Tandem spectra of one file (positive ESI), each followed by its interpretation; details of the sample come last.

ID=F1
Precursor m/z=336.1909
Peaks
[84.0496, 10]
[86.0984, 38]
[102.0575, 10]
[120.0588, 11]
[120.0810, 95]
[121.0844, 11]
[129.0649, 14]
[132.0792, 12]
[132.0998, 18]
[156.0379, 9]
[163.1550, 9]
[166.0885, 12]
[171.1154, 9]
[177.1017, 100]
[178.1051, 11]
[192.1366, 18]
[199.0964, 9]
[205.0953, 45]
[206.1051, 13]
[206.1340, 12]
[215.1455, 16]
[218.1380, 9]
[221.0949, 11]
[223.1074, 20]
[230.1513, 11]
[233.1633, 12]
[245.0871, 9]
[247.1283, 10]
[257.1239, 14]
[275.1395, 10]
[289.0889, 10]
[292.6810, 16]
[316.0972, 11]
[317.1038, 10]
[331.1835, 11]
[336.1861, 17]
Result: Likely formula C17H25N3O4 ([M+H]+, ion C17H26N3O4+). Observed at 2.7 min.

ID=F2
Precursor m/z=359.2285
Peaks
[86.0975, 32] (C5H12N+)
[104.0539, 7]
[116.0713, 75] (C5H10NO2+)
[120.0811, 100] (C8H10N+)
[129.1036, 9] (C6H13N2O+)
[132.1016, 8] (C6H14NO2+)
[136.0769, 8] (C8H10NO+)
[138.0966, 11]
[143.1188, 9] (C7H15N2O+)
[155.1175, 9] (C8H15N2O+)
[156.0785, 8]
[169.0920, 9]
[183.1088, 10] (C4H15N4O4+)
[197.1334, 11]
[200.1392, 34] (C9H18N3O2+)
[201.1256, 53]
[202.1239, 15] (C13H16NO+)
[203.1268, 19]
[213.1218, 11]
[215.1360, 19]
[228.1337, 19] (C10H18N3O3+)
[229.1161, 41]
[230.1216, 11]
[231.1153, 12]
[234.0975, 8]
[245.1282, 15] (C14H17N2O2+)
[247.1430, 40]
[263.1407, 36] (C14H19N2O3+)
[283.1102, 9]
[300.1979, 9]
[306.1294, 8]
[338.1920, 11]
[341.2202, 16] (C16H29N4O4+)
[343.8493, 8]
[345.1854, 25]
[359.2284, 29] (C16H31N4O5+ (precursor))
Result: Likely formula C16H30N4O5 ([M+H]+, ion C16H31N4O5+). (p = 0.86). Observed at 2.7 min.

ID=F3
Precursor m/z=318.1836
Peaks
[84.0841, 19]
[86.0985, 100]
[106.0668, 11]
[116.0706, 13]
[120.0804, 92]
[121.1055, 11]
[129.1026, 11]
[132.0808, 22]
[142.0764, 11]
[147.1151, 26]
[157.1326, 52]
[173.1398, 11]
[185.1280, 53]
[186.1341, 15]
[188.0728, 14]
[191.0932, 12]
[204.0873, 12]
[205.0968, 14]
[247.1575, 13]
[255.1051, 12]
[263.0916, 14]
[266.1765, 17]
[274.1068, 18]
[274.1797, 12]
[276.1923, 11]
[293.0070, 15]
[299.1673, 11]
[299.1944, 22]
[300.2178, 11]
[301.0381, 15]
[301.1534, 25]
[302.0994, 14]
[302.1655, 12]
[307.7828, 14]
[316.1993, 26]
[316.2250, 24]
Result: Small ions: 132.0808 C9H10N+, 120.0804 C8H10N+, 116.0706 C5H10NO2+. Observed at 2.7 min.

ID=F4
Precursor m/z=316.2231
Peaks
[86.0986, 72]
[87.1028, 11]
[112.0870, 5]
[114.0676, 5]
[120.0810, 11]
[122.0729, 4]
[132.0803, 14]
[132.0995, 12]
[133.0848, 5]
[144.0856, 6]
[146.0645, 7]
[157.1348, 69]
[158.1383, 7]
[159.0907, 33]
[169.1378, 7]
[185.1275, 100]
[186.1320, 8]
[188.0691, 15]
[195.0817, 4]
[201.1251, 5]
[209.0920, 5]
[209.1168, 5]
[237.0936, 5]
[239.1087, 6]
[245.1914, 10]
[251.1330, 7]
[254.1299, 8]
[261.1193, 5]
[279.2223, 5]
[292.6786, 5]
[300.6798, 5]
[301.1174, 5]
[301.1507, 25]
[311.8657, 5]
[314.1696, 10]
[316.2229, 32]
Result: Tentative composition C15H30N3O4+. A better scan would help confirm this. Observed at 2.7 min.

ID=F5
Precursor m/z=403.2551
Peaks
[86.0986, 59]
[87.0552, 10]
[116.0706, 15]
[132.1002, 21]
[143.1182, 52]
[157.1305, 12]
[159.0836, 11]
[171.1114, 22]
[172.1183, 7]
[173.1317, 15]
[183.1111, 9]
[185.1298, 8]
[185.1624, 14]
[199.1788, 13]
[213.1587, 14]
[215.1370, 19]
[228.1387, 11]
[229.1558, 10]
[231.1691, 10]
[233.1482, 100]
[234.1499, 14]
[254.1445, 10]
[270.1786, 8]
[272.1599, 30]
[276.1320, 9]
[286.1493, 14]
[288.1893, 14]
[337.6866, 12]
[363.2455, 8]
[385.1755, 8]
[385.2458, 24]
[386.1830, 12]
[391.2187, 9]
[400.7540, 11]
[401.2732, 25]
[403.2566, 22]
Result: The ion is C18H35N4O6+. A better scan would help confirm this. Observed at 2.7 min.

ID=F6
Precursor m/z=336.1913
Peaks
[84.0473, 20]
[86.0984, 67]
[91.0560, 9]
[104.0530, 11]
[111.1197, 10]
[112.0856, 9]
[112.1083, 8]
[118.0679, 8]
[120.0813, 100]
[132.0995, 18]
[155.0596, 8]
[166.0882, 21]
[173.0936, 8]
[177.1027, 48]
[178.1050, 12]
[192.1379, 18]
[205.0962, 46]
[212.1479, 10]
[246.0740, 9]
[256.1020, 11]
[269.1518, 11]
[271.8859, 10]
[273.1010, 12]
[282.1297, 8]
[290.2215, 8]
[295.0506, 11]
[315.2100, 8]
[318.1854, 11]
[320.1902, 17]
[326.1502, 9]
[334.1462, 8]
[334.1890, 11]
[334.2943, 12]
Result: Likely formula C17H25N3O4 ([M+H]+, ion C17H26N3O4+). Observed at 2.7 min.

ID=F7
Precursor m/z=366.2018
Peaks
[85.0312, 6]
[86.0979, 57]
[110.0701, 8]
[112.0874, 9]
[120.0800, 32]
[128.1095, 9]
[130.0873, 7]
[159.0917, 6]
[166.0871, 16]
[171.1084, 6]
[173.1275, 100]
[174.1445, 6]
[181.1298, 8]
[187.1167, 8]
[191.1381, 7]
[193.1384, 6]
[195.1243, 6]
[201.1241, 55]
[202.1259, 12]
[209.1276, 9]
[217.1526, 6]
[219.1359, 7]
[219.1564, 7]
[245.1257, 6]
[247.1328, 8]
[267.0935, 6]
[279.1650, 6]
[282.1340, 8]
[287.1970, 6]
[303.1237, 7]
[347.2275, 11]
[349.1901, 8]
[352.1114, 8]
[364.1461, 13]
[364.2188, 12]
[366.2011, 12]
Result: Likely formula C18H27N3O5 ([M+H]+, ion C18H28N3O5+). Observed at 2.8 min.

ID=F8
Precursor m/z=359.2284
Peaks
[84.0820, 25] (C5H10N+)
[86.0976, 61] (C5H12N+)
[100.0772, 19]
[116.0718, 50] (C5H10NO2+)
[119.0841, 10]
[120.0811, 100] (C8H10N+)
[129.1067, 14]
[130.0674, 10]
[136.0740, 10]
[138.0536, 14]
[143.1149, 13]
[156.1016, 16] (C8H14NO2+)
[158.1030, 22]
[189.1224, 11]
[197.1219, 11]
[199.1475, 14]
[200.1374, 37]
[201.1253, 68]
[202.1242, 30] (C13H16NO+)
[203.1192, 13]
[213.1226, 15]
[217.1358, 12]
[227.0725, 12]
[227.1186, 12] (C14H15N2O+)
[227.1430, 15] (C14H17N3+•)
[228.1356, 33] (C10H18N3O3+)
[229.1193, 80] (C10H17N2O4+)
[230.1170, 16] (C14H16NO2+)
[231.1166, 17]
[245.1268, 19]
[247.1437, 73] (C14H19N2O2+)
[263.1398, 44] (C14H19N2O3+)
[283.1031, 12]
[290.1577, 12]
[345.1811, 13]
[357.1973, 16]
Result: Likely formula C16H30N4O5 ([M+H]+, ion C16H31N4O5+). A better scan would help confirm this. (p = 0.90). Observed at 2.7 min.

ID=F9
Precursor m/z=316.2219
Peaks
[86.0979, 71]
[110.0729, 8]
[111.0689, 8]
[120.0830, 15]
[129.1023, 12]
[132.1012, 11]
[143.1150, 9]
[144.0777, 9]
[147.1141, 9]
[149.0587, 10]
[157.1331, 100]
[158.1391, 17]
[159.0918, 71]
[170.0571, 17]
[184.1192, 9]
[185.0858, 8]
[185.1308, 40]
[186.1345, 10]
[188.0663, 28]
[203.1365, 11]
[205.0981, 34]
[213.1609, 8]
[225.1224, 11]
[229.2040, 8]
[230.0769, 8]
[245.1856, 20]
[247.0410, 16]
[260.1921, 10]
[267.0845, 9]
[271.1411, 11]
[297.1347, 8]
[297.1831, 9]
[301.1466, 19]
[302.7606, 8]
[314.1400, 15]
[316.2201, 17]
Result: Tentative composition C15H30N3O4+. A better scan would help confirm this. Observed at 2.7 min.

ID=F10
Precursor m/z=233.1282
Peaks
[102.0564, 4]
[116.0561, 6]
[117.0373, 6]
[117.0579, 6]
[118.0681, 9]
[121.0666, 3]
[130.0664, 14] (C9H8N+)
[131.0685, 3]
[132.0817, 27] (C9H10N+)
[140.0509, 3]
[142.0639, 4]
[143.0723, 8]
[144.0403, 6]
[144.0775, 8]
[155.0655, 3]
[159.0927, 46] (C10H11N2+)
[168.1182, 4]
[171.0670, 5]
[174.0904, 28]
[175.0920, 4]
[176.0033, 3]
[184.0998, 7]
[187.1465, 4]
[188.1078, 4]
[200.0900, 4]
[203.0797, 5]
[204.1409, 4]
[205.0534, 4]
[209.0644, 4]
[211.0793, 5]
[212.7695, 7]
[216.1018, 100] (C13H14NO2+)
[216.8156, 4]
[217.1041, 13]
[222.0561, 4]
[233.1258, 33]
Result: [M+H]+ of C13H16N2O2; best candidate, uncertain: Tryptophan ethyl ester, CCOC(=O)C(N)Cc1c[nH]c2ccccc12. A better scan would help confirm this. (p = 0.61). Observed at 2.8 min.
Ranked candidates for C13H16N2O2 [M+H]+: Tryptophan ethyl ester, CCOC(=O)C(N)Cc1c[nH]c2ccccc12: 0.61 | not listed: 0.39

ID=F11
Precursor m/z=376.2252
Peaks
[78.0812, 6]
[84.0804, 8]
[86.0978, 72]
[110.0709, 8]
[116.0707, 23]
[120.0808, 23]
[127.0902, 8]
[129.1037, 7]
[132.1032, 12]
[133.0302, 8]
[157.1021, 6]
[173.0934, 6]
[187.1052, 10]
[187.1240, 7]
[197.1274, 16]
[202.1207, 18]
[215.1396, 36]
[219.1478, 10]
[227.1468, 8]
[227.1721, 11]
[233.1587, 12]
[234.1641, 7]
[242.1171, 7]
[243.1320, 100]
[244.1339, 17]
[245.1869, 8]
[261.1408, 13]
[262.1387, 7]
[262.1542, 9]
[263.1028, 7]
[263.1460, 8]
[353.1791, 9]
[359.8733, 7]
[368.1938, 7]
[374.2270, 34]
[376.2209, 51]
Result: Small ions: 157.1021 C12H13+, 132.1032 C6H14NO2+, 120.0808 C8H10N+, 116.0707 C5H10NO2+, 110.0709 C5H8N3+, 84.0804 C5H10N+. Observed at 2.7 min.

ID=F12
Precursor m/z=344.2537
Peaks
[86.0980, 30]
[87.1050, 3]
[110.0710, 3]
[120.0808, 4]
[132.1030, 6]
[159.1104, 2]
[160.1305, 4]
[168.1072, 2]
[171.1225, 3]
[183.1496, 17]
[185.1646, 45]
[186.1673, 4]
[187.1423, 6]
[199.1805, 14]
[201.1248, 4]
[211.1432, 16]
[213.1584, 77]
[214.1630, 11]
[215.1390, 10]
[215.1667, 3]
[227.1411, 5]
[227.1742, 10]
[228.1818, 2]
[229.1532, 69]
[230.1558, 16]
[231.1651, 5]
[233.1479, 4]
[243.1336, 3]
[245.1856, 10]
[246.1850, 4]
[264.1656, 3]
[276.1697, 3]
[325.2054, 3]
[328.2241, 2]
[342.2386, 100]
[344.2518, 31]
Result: Likely formula C17H33N3O4 ([M+H]+, ion C17H34N3O4+). Observed at 2.7 min.

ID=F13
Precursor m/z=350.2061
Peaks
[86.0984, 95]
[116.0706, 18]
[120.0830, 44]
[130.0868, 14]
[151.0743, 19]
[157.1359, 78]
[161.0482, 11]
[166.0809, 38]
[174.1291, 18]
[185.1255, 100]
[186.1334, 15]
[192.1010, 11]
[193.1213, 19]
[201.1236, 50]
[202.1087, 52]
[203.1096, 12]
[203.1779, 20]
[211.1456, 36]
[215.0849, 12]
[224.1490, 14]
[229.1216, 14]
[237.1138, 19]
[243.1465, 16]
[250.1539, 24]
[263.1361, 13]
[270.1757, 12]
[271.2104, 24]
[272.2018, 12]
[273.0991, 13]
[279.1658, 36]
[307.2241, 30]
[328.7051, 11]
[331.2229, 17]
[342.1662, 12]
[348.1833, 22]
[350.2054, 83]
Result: Small ions: 116.0706 C5H10NO2+. Observed at 2.8 min.

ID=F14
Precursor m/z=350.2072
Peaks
[112.0807, 6]
[115.0396, 11] (C5H7O3+)
[117.0712, 7] (C9H9+)
[120.0824, 10]
[123.1165, 16] (C9H15+)
[143.0945, 25]
[144.0676, 10]
[145.0508, 11] (C6H9O4+)
[152.1429, 6] (C10H18N+)
[156.1023, 13] (C8H14NO2+)
[159.0633, 13]
[184.1383, 6]
[195.1512, 6]
[201.1255, 6]
[202.1067, 60]
[204.1163, 9] (C13H16O2+•)
[209.1498, 6] (C8H21N2O4+)
[216.1214, 23]
[217.1323, 14]
[233.1270, 6]
[237.1236, 12] (C12H17N2O3+)
[241.1408, 6]
[243.1463, 24]
[249.1590, 6] (C14H21N2O2+)
[250.1562, 36] (C13H20N3O2+)
[251.1532, 9] (C14H21NO3+•)
[263.1376, 6]
[297.2251, 7]
[303.1463, 10] (C17H21NO4+•)
[307.2175, 6]
[321.1824, 9] (C17H25N2O4+)
[339.6622, 6]
[339.7042, 7]
[343.1656, 9]
[348.7054, 11]
[350.2070, 100] (C18H28N3O4+ (precursor))
Result: Likely formula C18H27N3O4 ([M+H]+, ion C18H28N3O4+). A better scan would help confirm this. (p = 0.71). Observed at 2.7 min.
Ranked candidates for C18H27N3O4 [M+H]+: Leu-Ala-Phe, CC(C)CC(N)C(=O)NC(C)C(=O)NC(Cc1ccccc1)C(=O)O: 0.10 | Ala-Leu-Phe, CC(C)CC(NC(=O)C(C)N)C(=O)NC(Cc1ccccc1)C(=O)O: 0.09 | Ile-Ala-Phe, CCC(C)C(N)C(=O)NC(C)C(=O)NC(Cc1ccccc1)C(=O)O: 0.07 | Ala-Ile-Phe, CCC(C)C(NC(=O)C(C)N)C(=O)NC(Cc1ccccc1)C(=O)O: 0.05 | not listed: 0.69

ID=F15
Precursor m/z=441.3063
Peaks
[84.0828, 2]
[86.0987, 14]
[101.0719, 3] (C4H9N2O+)
[116.0698, 5]
[120.0798, 4]
[159.0932, 3]
[160.0968, 2] (C7H14NO3+)
[167.1549, 2] (C10H19N2+)
[168.1387, 6] (C10H18NO+)
[173.1277, 3]
[175.1201, 2] (C6H15N4O2+)
[185.1643, 12] (C10H21N2O+)
[187.1423, 4]
[195.1503, 11] (C11H19N2O+)
[196.1319, 5] (C9H16N4O+•)
[197.1342, 3] (C15H17+)
[198.1372, 2]
[201.1257, 3] (C12H15N3+•)
[213.1588, 6]
[215.1388, 9] (C10H19N2O3+)
[229.1543, 20] (C11H21N2O3+)
[230.1058, 3]
[232.2811, 2]
[260.1583, 2]
[289.1526, 2] (C11H21N4O5+)
[298.2480, 13] (C16H32N3O2+)
[326.2002, 4] (C20H26N2O2+•)
[326.2433, 30] (C17H32N3O3+)
[327.2438, 5]
[339.2130, 3]
[430.7325, 4]
[431.2354, 2]
[439.1905, 3]
[439.2459, 5]
[439.2980, 4]
[441.3061, 100] (C22H41N4O5+ (precursor))
Result: Likely formula C22H40N4O5 ([M+H]+, ion C22H41N4O5+). (p = 0.89). Observed at 2.7 min.

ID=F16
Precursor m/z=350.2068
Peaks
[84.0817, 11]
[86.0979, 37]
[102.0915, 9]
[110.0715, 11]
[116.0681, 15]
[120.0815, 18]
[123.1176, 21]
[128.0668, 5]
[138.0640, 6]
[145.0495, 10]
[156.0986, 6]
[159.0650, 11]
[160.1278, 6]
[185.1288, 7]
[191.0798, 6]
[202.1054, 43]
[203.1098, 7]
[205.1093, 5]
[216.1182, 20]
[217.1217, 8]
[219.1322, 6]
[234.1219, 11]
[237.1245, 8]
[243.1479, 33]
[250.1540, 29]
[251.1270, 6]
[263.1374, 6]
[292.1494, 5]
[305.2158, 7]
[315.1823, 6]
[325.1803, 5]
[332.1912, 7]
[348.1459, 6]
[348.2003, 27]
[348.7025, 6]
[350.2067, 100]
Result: Tentative composition C18H28N3O4+. A better scan would help confirm this. Observed at 2.7 min.

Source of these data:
Sample origin: Mus musculus
MS platform: maXis
Preparation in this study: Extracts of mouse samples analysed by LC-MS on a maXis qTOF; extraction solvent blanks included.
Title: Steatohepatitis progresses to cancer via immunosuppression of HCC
Keywords: HCC, NAFLD, NASH
